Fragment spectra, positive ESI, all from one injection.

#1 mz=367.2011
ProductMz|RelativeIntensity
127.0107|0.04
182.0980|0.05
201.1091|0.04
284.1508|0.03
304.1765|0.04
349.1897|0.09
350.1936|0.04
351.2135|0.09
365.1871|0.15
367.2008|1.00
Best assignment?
Ion formula probably C22H27N2O3+. A better scan would help confirm this. tR 192 s.

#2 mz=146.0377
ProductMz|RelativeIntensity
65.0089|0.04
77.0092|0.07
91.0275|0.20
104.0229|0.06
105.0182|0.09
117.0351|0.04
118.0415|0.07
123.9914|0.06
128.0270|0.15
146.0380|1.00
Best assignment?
Precursor loses H2O to 128.0270, CO to 118.0415. No confident formula. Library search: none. tR 73 s.

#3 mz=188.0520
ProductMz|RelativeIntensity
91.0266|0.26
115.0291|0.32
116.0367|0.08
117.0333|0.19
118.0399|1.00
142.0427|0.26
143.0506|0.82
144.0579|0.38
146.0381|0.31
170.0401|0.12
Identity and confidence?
Precursor loses H2O to 170.0401. No confident formula. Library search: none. tR 63 s.

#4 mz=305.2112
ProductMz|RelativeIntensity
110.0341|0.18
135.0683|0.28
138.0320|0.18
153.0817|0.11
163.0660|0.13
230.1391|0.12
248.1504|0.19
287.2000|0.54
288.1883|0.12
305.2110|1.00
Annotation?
Precursor loses H2O to 287.2000. No confident formula. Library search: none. tR 173 s.

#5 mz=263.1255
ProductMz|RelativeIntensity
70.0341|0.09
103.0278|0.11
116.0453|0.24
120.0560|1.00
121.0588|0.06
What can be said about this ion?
No confident formula. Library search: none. tR 145 s.

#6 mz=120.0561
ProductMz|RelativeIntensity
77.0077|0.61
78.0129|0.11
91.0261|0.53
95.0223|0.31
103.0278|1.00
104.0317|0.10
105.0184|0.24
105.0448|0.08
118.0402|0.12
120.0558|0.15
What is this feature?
Small ions: 105.0448 C6H5N2+. No confident formula. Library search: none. tR 38 s.

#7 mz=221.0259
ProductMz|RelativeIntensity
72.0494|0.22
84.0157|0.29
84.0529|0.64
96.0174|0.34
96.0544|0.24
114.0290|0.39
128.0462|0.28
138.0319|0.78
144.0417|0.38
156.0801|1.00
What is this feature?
No confident formula. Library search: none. tR 19 s.

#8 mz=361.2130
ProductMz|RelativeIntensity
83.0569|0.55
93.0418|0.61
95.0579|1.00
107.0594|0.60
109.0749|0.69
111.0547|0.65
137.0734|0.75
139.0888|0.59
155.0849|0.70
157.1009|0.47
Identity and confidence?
Small ions: 157.1009 C12H13+, 155.0849 C12H11+, 111.0547 C5H7N2O+. No confident formula. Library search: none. tR 188 s.

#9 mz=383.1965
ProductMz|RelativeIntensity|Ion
195.0811|0.30|C14H11O+ (loss of C8H16N2O3)
196.0848|0.02|
197.0969|0.04|C14H13O+ (loss of C8H14N2O3)
209.0313|0.02|
211.0767|0.08|
227.0434|0.06|
245.0554|0.09|C12H9N2O4+ (loss of C10H18)
263.0673|0.03|
381.1821|0.02|
383.1964|1.00|C22H27N2O4+ (precursor)
What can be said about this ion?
Likely formula C22H26N2O4 ([M+H]+, ion C22H27N2O4+). A better scan would help confirm this. (p = 0.74). tR 184 s.

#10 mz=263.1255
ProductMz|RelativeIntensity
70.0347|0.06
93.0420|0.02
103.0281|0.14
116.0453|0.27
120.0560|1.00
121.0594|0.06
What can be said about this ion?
No confident formula. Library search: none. tR 144 s.

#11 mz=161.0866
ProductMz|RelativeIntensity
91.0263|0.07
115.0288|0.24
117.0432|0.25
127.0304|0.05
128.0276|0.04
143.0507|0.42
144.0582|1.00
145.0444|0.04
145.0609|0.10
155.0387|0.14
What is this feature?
Likely calcium adduct ion: CaC6H17O2+. (p = 0.61). tR 85 s.

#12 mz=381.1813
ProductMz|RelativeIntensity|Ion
127.0102|0.03|
185.0443|0.07|
193.0655|0.40|C14H9O+ (loss of C8H16N2O3)
194.0691|0.04|
195.0813|0.09|C14H11O+ (loss of C8H14N2O3)
211.0775|0.06|
239.0747|0.03|
279.1046|0.06|C21H13N+•
338.1811|0.02|
381.1809|1.00|C22H25N2O4+ (precursor)
What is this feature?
Likely formula C22H24N2O4 ([M+H]+, ion C22H25N2O4+). (p = 0.82). tR 191 s.
Possible structures for C22H24N2O4 [M+H]+ (probability): 21% CCCNC(=O)C(CCC(=O)O)NC(=O)c1ccc2c(c1)Cc1ccccc1-2; 7% COc1cccc(C=C2Oc3c(ccc(O)c3CN3CCN(C)CC3)C2=O)c1; 72% none of these

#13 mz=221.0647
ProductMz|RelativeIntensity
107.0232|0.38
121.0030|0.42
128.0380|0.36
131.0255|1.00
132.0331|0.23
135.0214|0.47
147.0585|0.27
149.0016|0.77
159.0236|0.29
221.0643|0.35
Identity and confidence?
Likely calcium adduct ion: CaC6H17N2O2S+. (p = 0.55). tR 121 s.

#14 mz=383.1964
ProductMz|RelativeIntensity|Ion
120.0567|0.07|C8H8O+•
127.0099|0.02|
185.0814|0.03|C9H13O4+ (loss of C13H14N2)
193.0638|0.05|C14H9O+ (loss of C8H18N2O3)
195.0807|0.33|C14H11O+ (loss of C8H16N2O3)
196.0833|0.03|
211.0774|0.08|
340.1927|0.04|
381.1801|0.23|
383.1959|1.00|C22H27N2O4+ (precursor)
What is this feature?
Likely formula C22H26N2O4 ([M+H]+, ion C22H27N2O4+). A better scan would help confirm this. (p = 0.74). tR 183 s.

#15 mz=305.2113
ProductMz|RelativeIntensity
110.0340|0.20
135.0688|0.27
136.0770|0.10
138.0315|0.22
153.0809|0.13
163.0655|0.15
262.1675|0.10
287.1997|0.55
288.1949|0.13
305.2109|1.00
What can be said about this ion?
Precursor loses H2O to 287.1997. No confident formula. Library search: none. tR 169 s.

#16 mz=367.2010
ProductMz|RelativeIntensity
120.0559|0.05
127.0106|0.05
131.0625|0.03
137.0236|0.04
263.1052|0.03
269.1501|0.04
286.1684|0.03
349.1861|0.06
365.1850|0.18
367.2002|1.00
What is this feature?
Ion formula probably C22H27N2O3+. A better scan would help confirm this. tR 189 s.

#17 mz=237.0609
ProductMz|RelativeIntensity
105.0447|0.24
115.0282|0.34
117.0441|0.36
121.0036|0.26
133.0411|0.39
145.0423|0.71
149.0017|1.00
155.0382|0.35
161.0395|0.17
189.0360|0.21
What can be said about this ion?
Small ions: 117.0441 C7H5N2+, 105.0447 C6H5N2+. No confident formula. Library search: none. tR 113 s.

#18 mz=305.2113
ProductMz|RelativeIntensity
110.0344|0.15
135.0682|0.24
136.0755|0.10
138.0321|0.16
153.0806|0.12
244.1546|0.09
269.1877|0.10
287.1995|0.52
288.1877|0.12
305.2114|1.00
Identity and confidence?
Precursor loses H2O to 287.1995. No confident formula. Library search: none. tR 177 s.

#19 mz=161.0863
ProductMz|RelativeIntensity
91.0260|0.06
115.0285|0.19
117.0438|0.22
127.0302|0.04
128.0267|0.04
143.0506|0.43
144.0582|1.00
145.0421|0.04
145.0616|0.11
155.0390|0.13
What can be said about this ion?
Likely calcium adduct ion: CaC6H17O2+. (p = 0.61). tR 79 s.

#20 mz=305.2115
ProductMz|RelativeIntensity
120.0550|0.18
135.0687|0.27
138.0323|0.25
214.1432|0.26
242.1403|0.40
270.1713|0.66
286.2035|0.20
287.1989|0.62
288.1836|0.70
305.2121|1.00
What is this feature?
Precursor loses NH3 to 288.1836. No confident formula. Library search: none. tR 180 s.

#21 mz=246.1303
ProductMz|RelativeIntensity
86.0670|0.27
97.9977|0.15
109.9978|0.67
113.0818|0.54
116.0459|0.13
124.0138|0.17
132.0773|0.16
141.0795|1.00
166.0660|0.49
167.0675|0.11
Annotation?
Small ions: 166.0660 C12H8N+, 113.0818 C4H9N4+. No confident formula. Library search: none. tR 43 s.

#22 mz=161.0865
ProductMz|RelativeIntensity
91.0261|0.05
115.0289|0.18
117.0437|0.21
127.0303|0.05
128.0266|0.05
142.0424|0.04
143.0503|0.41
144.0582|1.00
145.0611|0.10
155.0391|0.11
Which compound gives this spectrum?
Likely calcium adduct ion: CaC6H17O2+. (p = 0.61). tR 84 s.

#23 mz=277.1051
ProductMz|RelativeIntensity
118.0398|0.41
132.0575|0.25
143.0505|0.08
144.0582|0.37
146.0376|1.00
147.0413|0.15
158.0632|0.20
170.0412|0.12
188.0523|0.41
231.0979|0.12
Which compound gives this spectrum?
Likely calcium adduct ion: CaC13H21N2S+. (p = 0.50). tR 121 s.

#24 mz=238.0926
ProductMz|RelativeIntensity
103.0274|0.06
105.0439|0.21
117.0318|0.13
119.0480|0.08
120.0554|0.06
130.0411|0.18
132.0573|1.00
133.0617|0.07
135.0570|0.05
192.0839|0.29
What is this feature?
Small ions: 120.0554 C6H6N3+, 105.0439 C6H5N2+. No confident formula. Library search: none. tR 64 s.

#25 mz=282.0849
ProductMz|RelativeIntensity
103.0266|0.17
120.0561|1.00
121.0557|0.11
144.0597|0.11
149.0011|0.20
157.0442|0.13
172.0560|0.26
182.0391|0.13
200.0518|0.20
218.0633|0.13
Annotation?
No confident formula. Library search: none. tR 164 s.

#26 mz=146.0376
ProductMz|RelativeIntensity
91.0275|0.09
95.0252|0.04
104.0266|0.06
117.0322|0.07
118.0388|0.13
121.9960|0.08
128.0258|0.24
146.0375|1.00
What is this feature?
Precursor loses H2O to 128.0258, C2H2O to 104.0266. No confident formula. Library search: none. tR 74 s.

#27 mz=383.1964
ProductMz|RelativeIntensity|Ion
193.0650|0.07|C14H9O+ (loss of C8H18N2O3)
195.0812|0.34|C14H11O+ (loss of C8H16N2O3)
196.0832|0.02|
197.0981|0.05|
211.0773|0.08|
227.0452|0.02|C12H7N2O3+ (loss of C10H20O)
245.0542|0.02|
365.1859|0.03|C22H25N2O3+ (loss of H2O)
381.1810|0.14|
383.1961|1.00|C22H27N2O4+ (precursor)
Identity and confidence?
Likely formula C22H26N2O4 ([M+H]+, ion C22H27N2O4+). A better scan would help confirm this. (p = 0.72). tR 186 s.

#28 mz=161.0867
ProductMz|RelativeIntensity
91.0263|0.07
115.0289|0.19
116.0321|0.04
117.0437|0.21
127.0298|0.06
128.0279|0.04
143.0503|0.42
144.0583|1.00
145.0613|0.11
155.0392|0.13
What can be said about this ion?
Likely calcium adduct ion: CaC6H17O2+. (p = 0.61). tR 81 s.

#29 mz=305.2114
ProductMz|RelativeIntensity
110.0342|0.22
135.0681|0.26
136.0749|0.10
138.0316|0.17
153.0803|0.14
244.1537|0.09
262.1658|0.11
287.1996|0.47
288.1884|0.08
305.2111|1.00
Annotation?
Precursor loses H2O to 287.1996. No confident formula. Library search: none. tR 175 s.

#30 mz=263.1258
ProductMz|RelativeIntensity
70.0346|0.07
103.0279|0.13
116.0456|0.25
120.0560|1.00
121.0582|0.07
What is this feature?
No confident formula. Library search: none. tR 139 s.

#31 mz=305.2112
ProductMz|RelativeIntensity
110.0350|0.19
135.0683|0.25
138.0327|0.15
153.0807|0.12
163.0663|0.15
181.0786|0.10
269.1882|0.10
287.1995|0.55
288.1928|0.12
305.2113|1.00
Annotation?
Precursor loses H2O to 287.1995, 2 H2O to 269.1882. No confident formula. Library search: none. tR 167 s.

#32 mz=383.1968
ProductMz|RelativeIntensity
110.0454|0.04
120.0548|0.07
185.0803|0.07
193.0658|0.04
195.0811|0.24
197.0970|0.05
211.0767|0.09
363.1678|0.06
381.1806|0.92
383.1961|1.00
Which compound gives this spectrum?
Likely formula C22H26N2O4 ([M+H]+, ion C22H27N2O4+). tR 182 s.

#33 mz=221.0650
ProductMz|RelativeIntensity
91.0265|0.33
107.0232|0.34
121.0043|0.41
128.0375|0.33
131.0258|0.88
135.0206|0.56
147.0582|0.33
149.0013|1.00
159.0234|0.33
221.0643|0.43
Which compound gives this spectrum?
Likely calcium adduct ion: CaC6H17N2O2S+. (p = 0.55). tR 123 s.

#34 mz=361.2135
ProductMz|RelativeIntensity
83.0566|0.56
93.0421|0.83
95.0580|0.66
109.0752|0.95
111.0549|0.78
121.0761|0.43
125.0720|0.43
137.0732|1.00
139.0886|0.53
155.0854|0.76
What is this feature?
Small ions: 155.0854 C12H11+, 121.0761 C7H9N2+, 111.0549 C5H7N2O+, 109.0752 C6H9N2+. No confident formula. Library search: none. tR 185 s.

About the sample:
Sample origin: Bondarzewia occidentalis
Acquired on: impact HD
Extract: methanol
Setting: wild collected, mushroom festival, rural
Material: mushroom fruiting body tissue
Data set: Mount Pisgah Mushrooms 2019 Samples
